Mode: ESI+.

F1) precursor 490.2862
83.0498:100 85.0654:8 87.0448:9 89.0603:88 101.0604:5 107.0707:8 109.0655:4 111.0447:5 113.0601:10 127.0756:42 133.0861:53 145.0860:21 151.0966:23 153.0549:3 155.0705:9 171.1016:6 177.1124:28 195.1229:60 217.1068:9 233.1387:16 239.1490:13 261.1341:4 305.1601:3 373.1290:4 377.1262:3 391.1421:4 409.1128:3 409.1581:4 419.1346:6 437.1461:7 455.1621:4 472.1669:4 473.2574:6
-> Tentative composition C20H44NO12+. This spectrum alone may not be enough to confirm it. Observed at 3.7 min.
Fragment ions: 261.1341: C12H21O6+; 239.1490: C10H23O6+; 233.1387: C11H21O5+; 195.1229: C8H19O5+; 177.1124: C8H17O4+; 171.1016: C9H15O3+; 155.0705: C8H11O3+; 151.0966: C6H15O4+; 145.0860: C7H13O3+; 133.0861: C6H13O3+; 127.0756: C7H11O2+; 113.0601: C6H9O2+; 111.0447: C6H7O2+; 109.0655: C7H9O+; 107.0707: C4H11O3+; 101.0604: C5H9O2+; 89.0603: C4H9O2+; 87.0448: C4H7O2+; 85.0654: C5H9O+; 83.0498: C5H7O+

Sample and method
Source given for the study: environmental samples
MS platform: Q Exactive
Preparation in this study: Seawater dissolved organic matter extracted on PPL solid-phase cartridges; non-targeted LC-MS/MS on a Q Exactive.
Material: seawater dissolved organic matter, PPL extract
Extract: PPL solid-phase extraction
Setting: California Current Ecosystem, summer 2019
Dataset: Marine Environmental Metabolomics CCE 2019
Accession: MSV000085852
